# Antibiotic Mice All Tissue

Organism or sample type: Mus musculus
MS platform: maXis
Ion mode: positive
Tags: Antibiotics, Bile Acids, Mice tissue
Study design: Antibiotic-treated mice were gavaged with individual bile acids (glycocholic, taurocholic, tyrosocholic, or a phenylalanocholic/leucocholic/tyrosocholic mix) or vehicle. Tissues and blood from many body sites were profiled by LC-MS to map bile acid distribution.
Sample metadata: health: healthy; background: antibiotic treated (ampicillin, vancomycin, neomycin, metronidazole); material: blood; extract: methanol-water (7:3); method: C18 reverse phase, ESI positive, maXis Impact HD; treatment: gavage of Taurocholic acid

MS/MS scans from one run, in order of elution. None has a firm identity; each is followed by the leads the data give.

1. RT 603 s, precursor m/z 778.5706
184.0716 = 100, 146.9826 = 22 "C4H4O4P+", 389.2994 = 12, 721.4717 = 9, 95.0845 = 9 "C7H11+", 390.3014 = 7 "C24H40NO3+", 385.2703 = 7, 389.3270 = 7, 599.5083 = 7, 109.1017 = 6 "C8H13+", 387.2812 = 6, 597.5131 = 5, 723.5055 = 5, 294.3123 = 5, 119.0829 = 5, 575.5196 = 5, 188.0126 = 5, 577.4142 = 5, 305.2807 = 4, 161.1277 = 4, 350.2286 = 4, 123.1074 = 4.
Annotation: Best ion formula, uncertain: C45H81NO7P+. Estimated probability 0.76.

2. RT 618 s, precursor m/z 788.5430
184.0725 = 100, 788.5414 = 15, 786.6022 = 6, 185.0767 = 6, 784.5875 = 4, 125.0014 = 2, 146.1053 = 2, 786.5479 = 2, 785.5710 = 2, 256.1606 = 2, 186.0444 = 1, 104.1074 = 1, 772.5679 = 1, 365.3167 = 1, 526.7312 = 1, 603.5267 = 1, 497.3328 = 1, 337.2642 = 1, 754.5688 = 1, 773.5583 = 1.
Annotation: Likely the lipid PS 36:2 (C42H78NO10P, [M+H]+). Estimated probability 0.82.

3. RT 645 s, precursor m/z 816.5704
184.0713 = 100, 355.0674 = 13, 149.0413 = 12, 816.5652 = 10 "C44H83NO10P+ (precursor)", 185.0736 = 9, 239.0910 = 7 "C12H15O5+", 299.0678 = 7, 284.9982 = 6 "C7H10O10P+", 149.1346 = 6, 753.4671 = 6, 356.0648 = 6, 630.4919 = 6, 186.0828 = 5, 618.9770 = 5, 147.9846 = 5, 418.0513 = 5, 756.5662 = 5, 400.9766 = 5, 415.0375 = 5, 175.1057 = 4, 393.3446 = 4, 416.0166 = 4.
Annotation: Best ion formula, uncertain: C44H83NO10P+. Likely class: Glycerophospholipids. This scan alone may not settle the call. Estimated probability 0.89.

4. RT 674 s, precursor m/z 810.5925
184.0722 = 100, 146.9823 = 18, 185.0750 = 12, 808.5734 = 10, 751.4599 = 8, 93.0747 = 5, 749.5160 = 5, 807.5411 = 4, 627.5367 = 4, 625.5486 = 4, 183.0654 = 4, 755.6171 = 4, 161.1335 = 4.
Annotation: Best ion formula, uncertain: C46H85NO8P+. This scan alone may not settle the call. Estimated probability 0.82.

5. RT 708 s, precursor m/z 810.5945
184.0746 = 100, 185.0797 = 12, 147.0903 = 11, 146.9808 = 10, 146.1161 = 10 "C7H16NO2+", 808.5840 = 9, 686.4254 = 8, 151.1214 = 8, 156.9344 = 6, 275.0789 = 6, 629.4248 = 6, 715.5166 = 6, 153.1396 = 6, 144.0707 = 6, 149.0591 = 6 "C9H9O2+", 607.3837 = 6.
Annotation: Ion C46H85NO8P+, likely [M+H]+ of C46H84NO8P; structure open. Estimated probability 0.73.

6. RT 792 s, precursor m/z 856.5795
184.0731 = 100, 207.9963 = 16, 856.5821 = 14 "C50H83NO8P+ (precursor)", 673.4990 = 11, 797.5064 = 9 "C47H74O8P+ (C3H9N lost)", 283.0189 = 9, 305.9784 = 6, 651.5334 = 6, 798.5135 = 6, 186.0752 = 5, 478.3173 = 5, 771.4832 = 4, 675.5435 = 4, 443.2569 = 3, 416.2305 = 3, 547.1909 = 3, 421.2615 = 3, 313.2545 = 3, 697.4580 = 3, 799.5522 = 2, 651.4683 = 2, 696.5153 = 2.
Annotation: Best ion formula, uncertain: C50H83NO8P+. Likely class: Glycerophospholipids. Estimated probability 0.76.
